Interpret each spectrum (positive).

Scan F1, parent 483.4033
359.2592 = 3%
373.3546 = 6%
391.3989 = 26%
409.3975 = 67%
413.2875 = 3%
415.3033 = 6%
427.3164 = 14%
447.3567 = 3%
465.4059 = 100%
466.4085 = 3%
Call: Ion formula probably C29H55O5+. This scan alone may not settle the call. Much of the strong signal is not assigned to this ion. RT 587 s.

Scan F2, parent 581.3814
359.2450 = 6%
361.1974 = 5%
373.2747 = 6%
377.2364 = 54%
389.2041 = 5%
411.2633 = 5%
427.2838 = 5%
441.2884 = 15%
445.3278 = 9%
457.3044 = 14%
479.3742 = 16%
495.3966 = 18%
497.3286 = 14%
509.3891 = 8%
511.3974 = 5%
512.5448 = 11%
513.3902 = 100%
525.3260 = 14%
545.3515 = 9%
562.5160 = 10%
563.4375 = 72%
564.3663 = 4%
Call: Ion formula probably C36H53O6+. This scan alone may not settle the call. Much of the strong signal is not assigned to this ion. RT 542 s.

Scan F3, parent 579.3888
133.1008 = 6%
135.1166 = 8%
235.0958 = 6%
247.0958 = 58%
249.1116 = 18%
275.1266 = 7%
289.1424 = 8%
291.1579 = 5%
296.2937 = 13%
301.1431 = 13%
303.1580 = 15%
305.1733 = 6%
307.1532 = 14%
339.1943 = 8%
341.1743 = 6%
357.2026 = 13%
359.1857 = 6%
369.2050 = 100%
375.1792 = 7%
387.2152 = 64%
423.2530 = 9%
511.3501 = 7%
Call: By mass alone: 135.1166 C10H15+, 133.1008 C10H13+. Formula: undetermined. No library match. RT 540 s.

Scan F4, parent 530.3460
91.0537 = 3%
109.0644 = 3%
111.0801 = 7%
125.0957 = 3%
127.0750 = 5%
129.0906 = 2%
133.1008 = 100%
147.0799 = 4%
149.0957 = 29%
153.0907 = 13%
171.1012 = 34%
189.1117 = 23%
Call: C31H48NO6+; most likely C31H44O6 as [M+NH4]+. No structure assigned. Estimated probability 0.86. RT 469 s.
Peak formulas, by exact mass: 111.0801 = C7H11O+ | 127.0750 = C7H11O2+ | 133.1008 = C10H13+ | 149.0957 = C10H13O+ | 153.0907 = C9H13O2+ | 171.1012 = C9H15O3+ | 189.1117 = C9H17O4+

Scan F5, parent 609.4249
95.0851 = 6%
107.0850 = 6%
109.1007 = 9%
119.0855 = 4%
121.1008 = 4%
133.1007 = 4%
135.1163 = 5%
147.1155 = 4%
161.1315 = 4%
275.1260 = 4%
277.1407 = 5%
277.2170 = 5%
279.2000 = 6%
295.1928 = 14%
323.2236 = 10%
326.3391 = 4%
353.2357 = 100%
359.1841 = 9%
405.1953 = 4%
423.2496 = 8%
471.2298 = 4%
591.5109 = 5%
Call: By mass alone: 135.1163 C10H15+, 109.1007 C8H13+, 107.0850 C8H11+, 95.0851 C7H11+. Formula: undetermined. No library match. RT 551 s.

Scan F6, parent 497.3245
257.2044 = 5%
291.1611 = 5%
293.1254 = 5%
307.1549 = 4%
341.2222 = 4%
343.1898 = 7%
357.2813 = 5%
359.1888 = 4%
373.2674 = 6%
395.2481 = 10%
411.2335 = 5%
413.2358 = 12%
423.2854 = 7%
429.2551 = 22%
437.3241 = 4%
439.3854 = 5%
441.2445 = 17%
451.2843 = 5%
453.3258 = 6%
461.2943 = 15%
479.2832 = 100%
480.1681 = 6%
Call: The ion is C31H45O5+. This scan alone may not settle the call. Much of the strong signal is not assigned to this ion. RT 657 s.

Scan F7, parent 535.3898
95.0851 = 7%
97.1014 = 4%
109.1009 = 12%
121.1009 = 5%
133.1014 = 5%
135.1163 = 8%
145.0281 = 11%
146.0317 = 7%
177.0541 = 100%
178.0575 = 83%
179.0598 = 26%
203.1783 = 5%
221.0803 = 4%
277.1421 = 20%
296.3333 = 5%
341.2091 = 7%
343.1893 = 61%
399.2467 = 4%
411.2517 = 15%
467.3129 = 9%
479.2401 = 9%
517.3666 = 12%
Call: By mass alone: 135.1163 C10H15+, 121.1009 C9H13+, 109.1009 C8H13+, 95.0851 C7H11+. Formula: undetermined. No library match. RT 603 s.

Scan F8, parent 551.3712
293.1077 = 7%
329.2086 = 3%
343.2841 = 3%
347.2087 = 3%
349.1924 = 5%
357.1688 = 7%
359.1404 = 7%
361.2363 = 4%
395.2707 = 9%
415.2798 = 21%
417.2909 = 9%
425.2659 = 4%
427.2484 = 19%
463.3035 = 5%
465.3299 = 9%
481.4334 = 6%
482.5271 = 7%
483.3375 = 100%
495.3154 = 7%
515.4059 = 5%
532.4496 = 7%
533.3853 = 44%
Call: Ion formula probably C35H51O5+. This scan alone may not settle the call. Much of the strong signal is not assigned to this ion. RT 619 s.

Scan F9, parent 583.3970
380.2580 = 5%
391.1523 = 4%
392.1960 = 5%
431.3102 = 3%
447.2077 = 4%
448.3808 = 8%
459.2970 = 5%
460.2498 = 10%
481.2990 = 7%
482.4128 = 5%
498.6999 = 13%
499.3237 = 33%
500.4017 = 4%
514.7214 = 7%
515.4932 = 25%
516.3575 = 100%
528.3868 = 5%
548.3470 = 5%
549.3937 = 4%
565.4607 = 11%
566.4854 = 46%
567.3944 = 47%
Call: The ion is C36H55O6+. This scan alone may not settle the call. RT 602 s.

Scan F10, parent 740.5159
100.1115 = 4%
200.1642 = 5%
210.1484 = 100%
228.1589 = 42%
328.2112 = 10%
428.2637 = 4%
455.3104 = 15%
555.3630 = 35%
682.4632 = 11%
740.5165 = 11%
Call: Ion formula probably C38H70N5O9+. Another ion of the same compound would help confirm this. Estimated probability 0.74. RT 425 s.
Peak formulas, by exact mass: 100.1115 = C6H14N+ | 200.1642 = C11H22NO2+ | 210.1484 = C12H20NO2+ | 228.1589 = C12H22NO3+ | 455.3104 = C24H43N2O6+ | 555.3630 = C29H51N2O8+ (C9H19N3O lost) | 682.4632 = C36H64N3O9+ (C2H6N2 lost) | 740.5165 = C38H70N5O9+ precursor

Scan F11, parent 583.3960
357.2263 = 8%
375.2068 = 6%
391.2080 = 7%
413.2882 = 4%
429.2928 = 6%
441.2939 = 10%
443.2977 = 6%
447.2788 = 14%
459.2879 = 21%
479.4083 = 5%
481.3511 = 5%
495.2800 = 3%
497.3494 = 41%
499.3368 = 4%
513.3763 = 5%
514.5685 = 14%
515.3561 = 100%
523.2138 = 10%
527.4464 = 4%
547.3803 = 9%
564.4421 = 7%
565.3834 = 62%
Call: Ion formula probably C32H51N6O4+. Estimated probability 0.58. RT 456 s.
Possible structures for C32H50N6O4 [M+H]+ (probability): NCCCCC(NC(=O)C(CO)NC(=O)Cc1ccc(CCCCn2ccnc2)cc1)C(=O)NCCC1CCCCC1: 32% | none of these: 68%
Peak formulas, by exact mass: 357.2263 = C20H29N4O2+ | 391.2080 = C18H27N6O4+ (C14H24 lost) | 441.2939 = C24H37N6O2+ (C8H14O2 lost) | 479.4083 = C31H51N4+ (CN2O4 lost) | 481.3511 = C29H45N4O2+ (C3H6N2O2 lost) | 499.3368 = C27H43N6O3+ (C5H8O lost) | 513.3763 = C30H49N4O3+ (C2H2N2O lost) | 515.3561 = C29H47N4O4+ (C3H4N2 lost) | 565.3834 = C32H49N6O3+ (H2O lost)

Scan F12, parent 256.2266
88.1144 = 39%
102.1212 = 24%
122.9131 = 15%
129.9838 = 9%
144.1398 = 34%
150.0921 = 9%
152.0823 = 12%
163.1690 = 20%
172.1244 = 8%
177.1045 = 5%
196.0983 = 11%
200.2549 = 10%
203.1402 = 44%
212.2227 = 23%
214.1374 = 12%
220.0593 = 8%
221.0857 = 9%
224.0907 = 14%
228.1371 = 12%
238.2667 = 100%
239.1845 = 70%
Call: Ion formula probably C15H30NO2+. Much of the strong signal is not assigned to this ion. RT 442 s.

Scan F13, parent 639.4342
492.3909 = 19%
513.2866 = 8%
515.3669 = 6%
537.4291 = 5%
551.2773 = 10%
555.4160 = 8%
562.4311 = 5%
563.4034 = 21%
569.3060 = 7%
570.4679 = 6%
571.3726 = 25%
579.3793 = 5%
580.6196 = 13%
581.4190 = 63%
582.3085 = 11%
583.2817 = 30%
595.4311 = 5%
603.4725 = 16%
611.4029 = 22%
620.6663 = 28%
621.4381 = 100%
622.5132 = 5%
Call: Ion formula probably C38H59N2O6+. Another ion of the same compound would help confirm this. RT 568 s.

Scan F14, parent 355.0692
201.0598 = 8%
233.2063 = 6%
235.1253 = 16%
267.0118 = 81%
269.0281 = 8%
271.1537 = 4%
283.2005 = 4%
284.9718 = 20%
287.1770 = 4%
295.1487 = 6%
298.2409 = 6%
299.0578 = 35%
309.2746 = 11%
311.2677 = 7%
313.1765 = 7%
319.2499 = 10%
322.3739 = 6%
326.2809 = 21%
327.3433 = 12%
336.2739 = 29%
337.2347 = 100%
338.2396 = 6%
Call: Reads as siloxane background ion. This scan alone may not settle the call. Estimated probability 0.93. RT 584 s.

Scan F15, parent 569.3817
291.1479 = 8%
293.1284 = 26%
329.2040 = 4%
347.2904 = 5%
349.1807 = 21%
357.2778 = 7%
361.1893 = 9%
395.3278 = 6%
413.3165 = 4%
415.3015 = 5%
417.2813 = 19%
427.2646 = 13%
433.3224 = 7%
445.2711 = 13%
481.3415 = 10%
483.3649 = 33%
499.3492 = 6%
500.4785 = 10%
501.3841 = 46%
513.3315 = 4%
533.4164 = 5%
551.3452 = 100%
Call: The ion is C35H53O6+. This scan alone may not settle the call. Much of the strong signal is not assigned to this ion. RT 458 s.

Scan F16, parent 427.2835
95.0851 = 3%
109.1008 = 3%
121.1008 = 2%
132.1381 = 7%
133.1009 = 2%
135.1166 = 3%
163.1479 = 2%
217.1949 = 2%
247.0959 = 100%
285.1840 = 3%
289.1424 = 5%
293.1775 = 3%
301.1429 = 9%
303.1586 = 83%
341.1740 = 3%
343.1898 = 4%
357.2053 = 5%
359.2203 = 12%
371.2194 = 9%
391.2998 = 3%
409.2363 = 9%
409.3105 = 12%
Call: Ion formula probably C27H39O4+. Estimated probability 0.50. RT 499 s.
Peak formulas, by exact mass: 247.0959 = C14H15O4+ (C13H24 lost) | 289.1424 = C17H21O4+ (C10H18 lost) | 301.1429 = C18H21O4+ (C9H18 lost) | 303.1586 = C18H23O4+ (C9H16 lost) | 357.2053 = C22H29O4+ (C5H10 lost) | 359.2203 = C22H31O4+ (C5H8 lost) | 371.2194 = C23H31O4+ (C4H8 lost)

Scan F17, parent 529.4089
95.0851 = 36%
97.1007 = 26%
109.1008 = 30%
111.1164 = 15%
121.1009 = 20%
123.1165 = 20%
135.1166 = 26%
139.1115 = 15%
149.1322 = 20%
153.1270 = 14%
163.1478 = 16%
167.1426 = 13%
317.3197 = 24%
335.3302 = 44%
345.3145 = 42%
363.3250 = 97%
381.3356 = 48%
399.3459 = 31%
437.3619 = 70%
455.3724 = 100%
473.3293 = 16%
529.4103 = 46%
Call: Ion formula probably C30H57O7+. Estimated probability 0.56. RT 521 s.
Peak formulas, by exact mass: 95.0851 = C7H11+ | 97.1007 = C7H13+ | 109.1008 = C8H13+ | 111.1164 = C8H15+ | 121.1009 = C9H13+ | 123.1165 = C9H15+ | 135.1166 = C10H15+ | 139.1115 = C9H15O+ | 149.1322 = C11H17+ | 153.1270 = C10H17O+ | 163.1478 = C12H19+ | 167.1426 = C11H19O+ | 317.3197 = C23H41+ | 335.3302 = C23H43O+ (C7H14O6 lost) | 363.3250 = C24H43O2+ (C6H14O5 lost) | 381.3356 = C24H45O3+ (C6H12O4 lost) | 399.3459 = C24H47O4+ (C6H10O3 lost) | 437.3619 = C27H49O4+ (C3H8O3 lost) | 455.3724 = C27H51O5+ (C3H6O2 lost) | 529.4103 = C30H57O7+ precursor

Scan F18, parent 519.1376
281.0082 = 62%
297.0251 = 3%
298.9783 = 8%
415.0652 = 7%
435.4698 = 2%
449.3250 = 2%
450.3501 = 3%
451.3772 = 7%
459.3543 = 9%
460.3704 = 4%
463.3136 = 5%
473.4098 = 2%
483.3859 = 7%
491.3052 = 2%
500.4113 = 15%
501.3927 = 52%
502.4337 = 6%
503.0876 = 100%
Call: Reads as siloxane background ion. This scan alone may not settle the call. Estimated probability 0.93. RT 538 s.

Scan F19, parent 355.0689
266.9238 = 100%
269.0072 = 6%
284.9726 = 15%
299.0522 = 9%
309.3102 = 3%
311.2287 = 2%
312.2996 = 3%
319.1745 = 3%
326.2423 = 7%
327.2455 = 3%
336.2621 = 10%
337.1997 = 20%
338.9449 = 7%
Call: Reads as siloxane background ion. This scan alone may not settle the call. Estimated probability 0.93. RT 627 s.

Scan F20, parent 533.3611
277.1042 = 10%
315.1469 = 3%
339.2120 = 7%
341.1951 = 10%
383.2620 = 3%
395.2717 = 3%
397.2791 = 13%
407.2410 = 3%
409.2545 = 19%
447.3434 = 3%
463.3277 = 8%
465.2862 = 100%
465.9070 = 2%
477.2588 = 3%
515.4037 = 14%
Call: Ion formula probably C35H49O4+. Another ion of the same compound would help confirm this. Much of the strong signal is not assigned to this ion. RT 477 s.

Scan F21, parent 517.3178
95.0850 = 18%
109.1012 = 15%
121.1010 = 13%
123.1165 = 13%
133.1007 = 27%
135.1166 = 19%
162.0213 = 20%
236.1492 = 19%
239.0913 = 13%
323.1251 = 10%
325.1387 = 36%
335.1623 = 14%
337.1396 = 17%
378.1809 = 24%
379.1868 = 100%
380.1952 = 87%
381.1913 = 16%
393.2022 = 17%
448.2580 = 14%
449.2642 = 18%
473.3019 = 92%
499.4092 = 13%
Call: By mass alone: 135.1166 C10H15+, 133.1007 C10H13+, 123.1165 C9H15+, 121.1010 C9H13+, 109.1012 C8H13+, 95.0850 C7H11+. Formula: undetermined. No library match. RT 595 s.

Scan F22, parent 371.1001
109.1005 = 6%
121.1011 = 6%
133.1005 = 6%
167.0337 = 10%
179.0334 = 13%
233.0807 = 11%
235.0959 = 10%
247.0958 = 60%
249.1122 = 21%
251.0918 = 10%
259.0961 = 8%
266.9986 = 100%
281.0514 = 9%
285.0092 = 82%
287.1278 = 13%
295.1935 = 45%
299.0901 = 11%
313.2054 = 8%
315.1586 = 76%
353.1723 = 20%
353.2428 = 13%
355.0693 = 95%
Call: Reads as siloxane background ion. This scan alone may not settle the call. Estimated probability 0.93. RT 545 s.

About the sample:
Source given for the study: soil microbial community
Mass spectrometer: LTQ Orbitrap Velos Pro
Study design: Arid grassland soil was dried at 45 C for 7 days to simulate summer drought, then wet to 19% water content. The soil lipidome was profiled over the first 180 min after wet-up, compared with the dry soil at 0 min.
Time: 90 min after wet-up
Method: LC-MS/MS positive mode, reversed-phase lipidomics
Material: arid grassland soil
Treatment: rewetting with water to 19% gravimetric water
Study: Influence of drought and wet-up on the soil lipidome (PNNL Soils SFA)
